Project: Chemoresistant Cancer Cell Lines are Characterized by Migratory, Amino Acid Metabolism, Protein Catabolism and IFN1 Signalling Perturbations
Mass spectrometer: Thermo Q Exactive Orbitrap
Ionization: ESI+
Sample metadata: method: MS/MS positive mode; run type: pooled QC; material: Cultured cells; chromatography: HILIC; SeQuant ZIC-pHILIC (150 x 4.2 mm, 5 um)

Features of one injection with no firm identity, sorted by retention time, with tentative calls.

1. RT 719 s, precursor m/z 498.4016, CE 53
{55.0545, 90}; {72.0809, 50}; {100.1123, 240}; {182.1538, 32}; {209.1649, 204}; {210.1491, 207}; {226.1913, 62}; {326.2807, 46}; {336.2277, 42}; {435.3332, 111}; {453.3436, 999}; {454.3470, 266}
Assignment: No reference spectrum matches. Formula: undetermined. Precursor loses C2H7N to 453.3436. Fragments with one fitting formula: 100.1123 C6H14N+, 55.0545 C4H7+.

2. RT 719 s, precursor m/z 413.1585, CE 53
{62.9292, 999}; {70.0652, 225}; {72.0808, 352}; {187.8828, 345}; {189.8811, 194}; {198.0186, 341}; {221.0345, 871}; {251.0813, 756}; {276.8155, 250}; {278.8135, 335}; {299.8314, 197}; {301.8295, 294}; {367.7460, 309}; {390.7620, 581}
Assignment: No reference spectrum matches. Formula: undetermined. Fragments with one fitting formula: 72.0808 C4H10N+, 70.0652 C4H8N+. Often a marker: 70.0652 (proline immonium); isomers are possible. The spectrum may be mixed.

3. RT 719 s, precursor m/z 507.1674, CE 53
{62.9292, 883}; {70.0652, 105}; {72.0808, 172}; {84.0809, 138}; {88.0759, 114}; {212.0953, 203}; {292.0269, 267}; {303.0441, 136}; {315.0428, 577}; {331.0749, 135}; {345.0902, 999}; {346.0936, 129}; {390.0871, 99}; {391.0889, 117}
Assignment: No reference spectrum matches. Formula: undetermined. Fragments with one fitting formula: 88.0759 C4H10NO+, 84.0809 C5H10N+, 72.0808 C4H10N+, 70.0652 C4H8N+.

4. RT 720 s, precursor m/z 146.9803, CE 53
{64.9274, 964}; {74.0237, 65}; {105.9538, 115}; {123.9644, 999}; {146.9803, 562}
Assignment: Likely inorganic or metal-containing ion.

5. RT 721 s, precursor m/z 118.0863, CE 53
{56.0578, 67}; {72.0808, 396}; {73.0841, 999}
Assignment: Ion formula C5H12NO2+; adduct and structure open. Much of the strong signal is not assigned to this ion.

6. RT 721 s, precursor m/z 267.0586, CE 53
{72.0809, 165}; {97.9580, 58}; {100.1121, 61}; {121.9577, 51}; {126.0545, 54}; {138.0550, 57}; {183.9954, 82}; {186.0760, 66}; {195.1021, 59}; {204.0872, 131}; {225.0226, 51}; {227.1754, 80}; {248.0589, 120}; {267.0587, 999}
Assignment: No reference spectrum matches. Formula: undetermined. Fragments with one fitting formula: 138.0550 C7H8NO2+, 72.0809 C4H10N+.

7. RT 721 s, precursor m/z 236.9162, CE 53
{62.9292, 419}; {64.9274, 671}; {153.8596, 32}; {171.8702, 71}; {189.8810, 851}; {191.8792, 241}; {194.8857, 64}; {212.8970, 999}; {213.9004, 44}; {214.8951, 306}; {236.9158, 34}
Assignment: Likely inorganic or metal-containing ion.

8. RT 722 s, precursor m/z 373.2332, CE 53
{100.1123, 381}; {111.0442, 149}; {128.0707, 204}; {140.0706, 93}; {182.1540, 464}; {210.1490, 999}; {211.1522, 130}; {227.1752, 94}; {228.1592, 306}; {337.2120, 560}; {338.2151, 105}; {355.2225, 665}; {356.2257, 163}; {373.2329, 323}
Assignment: Likely O=C(O)CCCCC(=O)NCCCCCCNC(=O)CCCCC(=O)O (C18H32N2O6, [M+H]+).
Candidates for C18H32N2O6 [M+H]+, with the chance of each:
  O=C(O)CCCCC(=O)NCCCCCCNC(=O)CCCCC(=O)O: 0.76
  none of these: 0.24
Peaks:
  373.2329 = C18H33N2O6+ precursor
  355.2225 = C18H31N2O5+ (H2O lost)
  337.2120 = C18H29N2O4+ (2 H2O lost)
  228.1592 = C12H22NO3+ (*CCCCCCNC(=O)CCCCC(=O)O)
  227.1752 = C12H23N2O2+
  210.1490 = C12H20NO2+
  182.1540 = C11H20NO+
  140.0706 = C7H10NO2+
  128.0707 = C6H10NO2+
  111.0442 = C6H7O2+
  100.1123 = C6H14N+
